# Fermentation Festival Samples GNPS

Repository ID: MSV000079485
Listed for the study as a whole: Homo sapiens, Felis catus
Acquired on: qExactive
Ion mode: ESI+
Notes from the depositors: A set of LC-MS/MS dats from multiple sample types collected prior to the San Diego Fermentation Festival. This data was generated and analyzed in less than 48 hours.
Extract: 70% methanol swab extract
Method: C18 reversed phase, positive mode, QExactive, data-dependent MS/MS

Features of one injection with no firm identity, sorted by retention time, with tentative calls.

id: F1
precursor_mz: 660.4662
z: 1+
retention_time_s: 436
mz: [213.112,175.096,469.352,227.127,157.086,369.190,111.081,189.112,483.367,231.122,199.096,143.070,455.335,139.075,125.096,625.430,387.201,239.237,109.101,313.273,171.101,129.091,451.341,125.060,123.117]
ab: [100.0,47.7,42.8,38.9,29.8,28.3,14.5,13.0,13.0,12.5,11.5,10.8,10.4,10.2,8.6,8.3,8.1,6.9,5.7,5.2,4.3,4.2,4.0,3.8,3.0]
By mass alone: 157.086 C8H13O3+, 143.070 C7H11O3+, 125.096 C8H13O+, 111.081 C7H11O+, 109.101 C8H13+. Formula: undetermined. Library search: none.

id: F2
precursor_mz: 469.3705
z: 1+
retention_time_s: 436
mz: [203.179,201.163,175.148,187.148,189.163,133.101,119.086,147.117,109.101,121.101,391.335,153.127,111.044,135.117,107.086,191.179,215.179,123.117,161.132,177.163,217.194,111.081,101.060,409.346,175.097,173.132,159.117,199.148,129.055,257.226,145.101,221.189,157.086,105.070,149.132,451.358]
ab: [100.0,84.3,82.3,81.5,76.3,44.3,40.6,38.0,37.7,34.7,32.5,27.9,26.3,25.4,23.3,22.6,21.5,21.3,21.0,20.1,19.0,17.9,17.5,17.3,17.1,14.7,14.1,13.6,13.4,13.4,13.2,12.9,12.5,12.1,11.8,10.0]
By mass alone: 173.132 C13H17+, 161.132 C12H17+, 159.117 C12H15+, 157.086 C8H13O3+, 149.132 C11H17+, 147.117 C11H15+, 145.101 C11H13+, 135.117 C10H15+, 133.101 C10H13+, 129.055 C6H9O3+, 123.117 C9H15+, 121.101 C9H13+, 119.086 C9H11+, 111.081 C7H11O+, 111.044 C6H7O2+, 109.101 C8H13+, 107.086 C8H11+, 105.070 C8H9+, 101.060 C5H9O2+. Formula: undetermined. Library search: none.

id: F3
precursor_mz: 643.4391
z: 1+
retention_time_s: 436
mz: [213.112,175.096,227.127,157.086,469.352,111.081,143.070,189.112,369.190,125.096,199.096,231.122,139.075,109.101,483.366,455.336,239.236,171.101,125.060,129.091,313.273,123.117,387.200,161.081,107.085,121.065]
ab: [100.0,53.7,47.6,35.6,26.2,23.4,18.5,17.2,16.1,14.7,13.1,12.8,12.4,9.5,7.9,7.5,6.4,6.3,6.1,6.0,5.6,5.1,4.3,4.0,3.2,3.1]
By mass alone: 157.086 C8H13O3+, 143.070 C7H11O3+, 129.091 C7H13O2+, 125.096 C8H13O+, 125.060 C7H9O2+, 123.117 C9H15+, 111.081 C7H11O+, 109.101 C8H13+. Formula: undetermined. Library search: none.

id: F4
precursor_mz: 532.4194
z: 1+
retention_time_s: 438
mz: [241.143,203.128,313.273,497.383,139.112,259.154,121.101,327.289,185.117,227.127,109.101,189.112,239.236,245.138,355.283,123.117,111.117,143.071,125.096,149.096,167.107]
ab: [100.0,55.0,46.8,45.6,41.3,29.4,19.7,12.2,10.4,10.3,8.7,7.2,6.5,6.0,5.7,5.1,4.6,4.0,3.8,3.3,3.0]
By mass alone: 139.112 C9H15O+, 123.117 C9H15+, 121.101 C9H13+, 109.101 C8H13+. Formula: undetermined. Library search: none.

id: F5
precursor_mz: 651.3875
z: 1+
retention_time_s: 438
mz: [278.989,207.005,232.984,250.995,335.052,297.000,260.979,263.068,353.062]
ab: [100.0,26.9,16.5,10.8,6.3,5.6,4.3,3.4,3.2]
Formula: undetermined. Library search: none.

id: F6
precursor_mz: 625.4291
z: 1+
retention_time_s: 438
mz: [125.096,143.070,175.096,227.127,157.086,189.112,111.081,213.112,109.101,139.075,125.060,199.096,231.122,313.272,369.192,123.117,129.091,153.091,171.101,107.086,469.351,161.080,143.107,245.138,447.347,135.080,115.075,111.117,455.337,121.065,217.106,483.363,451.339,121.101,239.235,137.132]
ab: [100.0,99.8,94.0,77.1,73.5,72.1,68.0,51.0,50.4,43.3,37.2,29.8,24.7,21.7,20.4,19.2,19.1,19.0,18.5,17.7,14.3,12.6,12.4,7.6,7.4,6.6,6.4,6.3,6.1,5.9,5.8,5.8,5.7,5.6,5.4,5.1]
By mass alone: 171.101 C9H15O3+, 157.086 C8H13O3+, 143.107 C8H15O2+, 143.070 C7H11O3+, 137.132 C10H17+, 135.080 C9H11O+, 129.091 C7H13O2+, 125.096 C8H13O+, 125.060 C7H9O2+, 123.117 C9H15+, 121.101 C9H13+, 121.065 C8H9O+, 115.075 C6H11O2+, 111.117 C8H15+, 111.081 C7H11O+, 109.101 C8H13+, 107.086 C8H11+. Formula: undetermined. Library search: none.

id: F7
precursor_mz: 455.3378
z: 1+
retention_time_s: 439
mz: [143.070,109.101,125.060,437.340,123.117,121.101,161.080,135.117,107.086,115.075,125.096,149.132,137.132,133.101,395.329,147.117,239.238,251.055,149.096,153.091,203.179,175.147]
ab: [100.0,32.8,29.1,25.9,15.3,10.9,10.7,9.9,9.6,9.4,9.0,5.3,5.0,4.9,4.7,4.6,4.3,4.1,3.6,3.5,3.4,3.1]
By mass alone: 149.132 C11H17+, 143.070 C7H11O3+, 135.117 C10H15+, 125.096 C8H13O+, 125.060 C7H9O2+, 123.117 C9H15+, 121.101 C9H13+, 115.075 C6H11O2+, 109.101 C8H13+, 107.086 C8H11+. Formula: undetermined. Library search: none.

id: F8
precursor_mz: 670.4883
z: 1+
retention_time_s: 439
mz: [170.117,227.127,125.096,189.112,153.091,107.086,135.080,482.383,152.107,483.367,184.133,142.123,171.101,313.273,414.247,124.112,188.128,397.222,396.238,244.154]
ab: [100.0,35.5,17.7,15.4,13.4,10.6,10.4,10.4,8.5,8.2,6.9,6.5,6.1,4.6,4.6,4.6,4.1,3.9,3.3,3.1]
By mass alone: 170.117 C9H16NO2+, 152.107 C9H14NO+, 142.123 C8H16NO+, 135.080 C9H11O+, 125.096 C8H13O+, 107.086 C8H11+. Formula: undetermined. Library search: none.
